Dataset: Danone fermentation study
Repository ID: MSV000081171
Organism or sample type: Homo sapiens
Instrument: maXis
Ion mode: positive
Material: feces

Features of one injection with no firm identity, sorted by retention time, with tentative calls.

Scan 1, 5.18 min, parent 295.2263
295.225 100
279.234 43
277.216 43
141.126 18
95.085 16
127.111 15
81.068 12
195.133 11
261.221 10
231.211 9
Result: Composition C18H31O3+; not identified further.

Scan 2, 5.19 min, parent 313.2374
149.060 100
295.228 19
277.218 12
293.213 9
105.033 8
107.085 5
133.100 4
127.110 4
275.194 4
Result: Ion formula probably C18H33O4+. A better scan would help confirm this. (p = 0.84).
Annotated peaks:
- 149.060 C9H9O2+
- 133.100 C10H13+
- 107.085 C8H11+
- 105.033 C7H5O+

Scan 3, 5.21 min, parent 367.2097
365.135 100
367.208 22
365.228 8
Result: Ion formula probably C20H31O6+. Another ion of the same compound would help confirm this. Some main peaks are unassigned, so the spectrum may be mixed.

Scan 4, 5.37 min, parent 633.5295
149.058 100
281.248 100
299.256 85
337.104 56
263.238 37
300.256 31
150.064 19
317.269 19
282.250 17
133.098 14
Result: Ion formula probably C36H73O8+. (p = 0.67).
Annotated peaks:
- 317.269 C18H37O4+
- 299.256 C18H35O3+
- 281.248 C18H33O2+
- 149.058 C9H9O2+

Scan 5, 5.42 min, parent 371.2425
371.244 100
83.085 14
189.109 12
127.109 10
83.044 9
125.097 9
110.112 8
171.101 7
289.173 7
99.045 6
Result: Ion formula probably C20H35O6+. A better scan would help confirm this.

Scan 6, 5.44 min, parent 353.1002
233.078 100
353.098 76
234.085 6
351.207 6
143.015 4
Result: Likely formula C18H18O6 ([M+Na]+, ion C18H18NaO6+). A better scan would help confirm this. (p = 0.84).
Ranked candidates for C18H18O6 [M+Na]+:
- O=C(OCCOCCOC(=O)c1ccccc1O)c1ccccc1 (in silico), p=18%
- other, p=82%

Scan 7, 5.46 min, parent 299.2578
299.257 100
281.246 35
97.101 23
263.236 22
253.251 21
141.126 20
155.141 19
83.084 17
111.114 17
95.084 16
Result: Composition C18H35O3+; not identified further. A better scan would help confirm this. (p = 0.98).
Ranked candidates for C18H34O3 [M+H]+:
- FA 18:1+1O, CCCCCCCCC1OC1CCCCCCCC(=O)O, p=23%
- 10-Oxooctadecanoic acid, CCCCCCCCC(=O)CCCCCCCCC(=O)O, p=4%
- other, p=73%
Annotated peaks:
- 299.257 precursor
- 281.246 C18H33O2+ (H2O lost)
- 263.236 C18H31O+ (2 H2O lost)
- 253.251 C17H33O+ (CH2O2 lost)
- 155.141 C10H19O+
- 141.126 C9H17O+
- 97.101 C7H13+

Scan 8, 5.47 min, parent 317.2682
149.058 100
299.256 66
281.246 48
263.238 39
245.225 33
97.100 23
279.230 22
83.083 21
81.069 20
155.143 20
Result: Likely formula C18H36O4 ([M+H]+, ion C18H37O4+).

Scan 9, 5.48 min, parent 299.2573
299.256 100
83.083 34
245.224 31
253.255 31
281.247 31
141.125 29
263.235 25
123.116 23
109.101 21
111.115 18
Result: Composition C18H35O3+; not identified further.

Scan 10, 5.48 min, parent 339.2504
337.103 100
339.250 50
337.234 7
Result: Ion formula probably C18H36NaO4+. Some main peaks are unassigned, so the spectrum may be mixed.

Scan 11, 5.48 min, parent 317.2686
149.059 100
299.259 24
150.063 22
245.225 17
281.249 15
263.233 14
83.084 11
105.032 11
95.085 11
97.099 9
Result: Likely formula C18H36O4 ([M+H]+, ion C18H37O4+).

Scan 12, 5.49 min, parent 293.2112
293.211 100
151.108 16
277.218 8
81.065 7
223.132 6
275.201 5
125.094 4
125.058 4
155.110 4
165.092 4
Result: Ion formula probably C18H29O3+.

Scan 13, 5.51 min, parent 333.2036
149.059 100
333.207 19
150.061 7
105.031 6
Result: Likely formula C20H28O4 ([M+H]+, ion C20H29O4+). A better scan would help confirm this. (p = 0.73).
Annotated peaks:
- 333.207 precursor
- 149.059 C9H9O2+

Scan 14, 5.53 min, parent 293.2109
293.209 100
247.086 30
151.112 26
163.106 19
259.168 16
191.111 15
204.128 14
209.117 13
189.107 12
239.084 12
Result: Ion formula probably C18H29O3+.

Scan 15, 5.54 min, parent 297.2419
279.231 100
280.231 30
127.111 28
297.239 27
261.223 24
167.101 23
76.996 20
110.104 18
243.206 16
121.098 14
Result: Composition C18H33O3+; not identified further.

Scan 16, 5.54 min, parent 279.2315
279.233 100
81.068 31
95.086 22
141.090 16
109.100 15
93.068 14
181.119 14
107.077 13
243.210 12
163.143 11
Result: Composition C18H31O2+; not identified further.

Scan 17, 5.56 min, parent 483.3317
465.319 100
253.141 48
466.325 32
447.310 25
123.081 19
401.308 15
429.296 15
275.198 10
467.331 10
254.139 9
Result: Ion formula probably C27H47O7+. A better scan would help confirm this. (p = 0.70).
Annotated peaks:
- 465.319 C27H45O6+ (H2O lost)
- 447.310 C27H43O5+ (2 H2O lost)
- 429.296 C27H41O4+ (3 H2O lost)
- 275.198 C18H27O2+
- 253.141 C14H21O4+
- 123.081 C8H11O+

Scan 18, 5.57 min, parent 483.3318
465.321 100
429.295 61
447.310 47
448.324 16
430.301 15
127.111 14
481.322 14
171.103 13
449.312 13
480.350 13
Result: Ion formula probably C27H47O7+. (p = 0.57).
Ranked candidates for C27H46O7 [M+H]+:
- CC(C)CCCC(C)C1CCC2C3=CC(O)C4(O)CC(O)C(O)CC4(CO)C3(O)C(O)CC21C, p=14%
- other, p=86%
Annotated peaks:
- 465.321 C27H45O6+ (H2O lost)
- 447.310 C27H43O5+ (2 H2O lost)
- 429.295 C27H41O4+ (3 H2O lost)
- 127.111 C8H15O+

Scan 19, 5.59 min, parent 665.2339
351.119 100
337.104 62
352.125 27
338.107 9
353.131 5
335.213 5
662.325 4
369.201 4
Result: Formula candidates: C32H42O13P+ 0.14.

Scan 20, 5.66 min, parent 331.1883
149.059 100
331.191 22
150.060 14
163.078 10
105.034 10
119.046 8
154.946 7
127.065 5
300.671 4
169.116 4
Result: Ion formula probably C20H27O4+. A better scan would help confirm this. (p = 0.87).
Annotated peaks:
- 331.191 precursor
- 149.059 C9H9O2+
- 105.034 C7H5O+

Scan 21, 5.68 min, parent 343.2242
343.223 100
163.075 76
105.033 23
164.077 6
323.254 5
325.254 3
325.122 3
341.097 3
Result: [M+Na]+ of C20H32O3, probably Grindelic acid, CC1=CCC2C(C)(C)CCCC2(C)C12CCC(C)(CC(=O)O)O2. A better scan would help confirm this. (p = 0.74).
Ranked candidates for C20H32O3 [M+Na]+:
- Grindelic acid, CC1=CCC2C(C)(C)CCCC2(C)C12CCC(C)(CC(=O)O)O2, p=74%
- other, p=26%
Annotated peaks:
- 343.223 precursor
- 163.075 C10H11O2+
- 105.033 C7H5O+

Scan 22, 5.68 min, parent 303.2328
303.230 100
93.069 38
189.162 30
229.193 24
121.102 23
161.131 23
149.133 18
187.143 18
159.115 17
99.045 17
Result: Formula candidates: C20H31O2+ 0.91. If C20H31O2+: peaks explained: 229.193 C17H25+, 189.162 C14H21+, 161.131 C12H17+, 149.133 C11H17+, 93.069 C7H9+.

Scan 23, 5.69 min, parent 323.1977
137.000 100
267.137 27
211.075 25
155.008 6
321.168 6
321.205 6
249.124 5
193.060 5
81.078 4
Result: Ion formula probably C15H32O5P+. A better scan would help confirm this. (p = 0.69).
Ranked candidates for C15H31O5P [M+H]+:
- (1-dodecoxy-1-oxopropan-2-yl)phosphonic acid, CCCCCCCCCCCCOC(=O)C(C)P(=O)(O)O, p=16%
- butyl 3-dibutoxyphosphorylpropanoate, CCCCOC(=O)CCP(=O)(OCCCC)OCCCC, p=4%
- (3-dodecoxy-3-oxopropyl)phosphonic acid, CCCCCCCCCCCCOC(=O)CCP(=O)(O)O, p=3%
- butyl 3-[bis[(2-methylpropan-2-yl)oxy]phosphoryl]propanoate, CCCCOC(=O)CCP(=O)(OC(C)(C)C)OC(C)(C)C, p=3%
- other, p=74%
Annotated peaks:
- 249.124 C11H22O4P+ (C4H10O lost)
- 193.060 C7H14O4P+
- 137.000 C3H6O4P+

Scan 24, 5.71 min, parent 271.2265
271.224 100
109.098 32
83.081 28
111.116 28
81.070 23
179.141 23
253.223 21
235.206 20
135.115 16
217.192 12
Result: Ion formula probably C16H31O3+.

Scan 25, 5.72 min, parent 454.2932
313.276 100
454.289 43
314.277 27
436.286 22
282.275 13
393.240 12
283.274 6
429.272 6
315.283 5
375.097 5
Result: Composition C21H45NO7P+; not identified further. A better scan would help confirm this.

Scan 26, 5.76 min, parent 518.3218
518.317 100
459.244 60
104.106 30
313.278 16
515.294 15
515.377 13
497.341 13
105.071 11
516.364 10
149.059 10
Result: Tentatively the lipid LPC 16:0 (C24H50NO7P, [M+Na]+).

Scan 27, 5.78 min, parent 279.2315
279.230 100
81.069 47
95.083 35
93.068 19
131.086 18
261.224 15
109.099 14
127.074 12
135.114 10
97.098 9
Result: Composition C18H31O2+; not identified further.

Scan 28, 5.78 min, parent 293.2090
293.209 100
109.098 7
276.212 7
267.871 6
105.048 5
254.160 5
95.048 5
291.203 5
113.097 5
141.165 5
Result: Ion formula probably C18H29O3+. A better scan would help confirm this.

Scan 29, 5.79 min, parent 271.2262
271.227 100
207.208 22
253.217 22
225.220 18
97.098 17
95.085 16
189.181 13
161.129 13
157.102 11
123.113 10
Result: Composition C16H31O3+; not identified further.

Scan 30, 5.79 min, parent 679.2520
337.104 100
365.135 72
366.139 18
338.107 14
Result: Ion formula probably C38H40NaO10+. Another ion of the same compound would help confirm this. (p = 0.72)

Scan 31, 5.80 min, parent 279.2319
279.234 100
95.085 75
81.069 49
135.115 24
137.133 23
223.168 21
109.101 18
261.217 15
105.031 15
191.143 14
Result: Losses from the precursor: C4H8 to 223.168. Low-mass fragments fit 137.133 C10H17+, 109.101 C8H13+, 81.069 C6H9+.

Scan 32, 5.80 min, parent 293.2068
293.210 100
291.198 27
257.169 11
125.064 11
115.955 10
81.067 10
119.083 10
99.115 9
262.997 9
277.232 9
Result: Composition C16H30NaO3+; not identified further. Another ion of the same compound would help confirm this.

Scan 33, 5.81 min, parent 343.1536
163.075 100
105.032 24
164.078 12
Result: [M+H]+ of C20H22O5; probably Di(propylene glycol) dibenzoate, CC(COCC(C)OC(=O)c1ccccc1)OC(=O)c1ccccc1 or a near isomer. Class: Benzene and substituted derivatives. (p = 0.84).
Ranked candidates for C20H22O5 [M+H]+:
- Di(propylene glycol) dibenzoate, CC(COCC(C)OC(=O)c1ccccc1)OC(=O)c1ccccc1, p=34%
- 2-(2-benzoyloxypropoxy)propyl benzoate, CC(COC(=O)c1ccccc1)OCC(C)OC(=O)c1ccccc1, p=11%
- 3-(3-benzoyloxypropoxy)propyl benzoate, O=C(OCCCOCCCOC(=O)c1ccccc1)c1ccccc1, p=10%
- 2-(1-benzoyloxypropan-2-yloxy)propyl benzoate, CC(COC(=O)c1ccccc1)OC(C)COC(=O)c1ccccc1, p=9%
- other, p=36%
Annotated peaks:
- 163.075 C10H11O2+
- 105.032 C7H5O+

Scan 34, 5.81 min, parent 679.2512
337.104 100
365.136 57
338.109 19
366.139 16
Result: Likely formula C19H20O5 ([2M+Na]+, ion C38H40NaO10+). Another ion of the same compound would help confirm this. (p = 0.73)
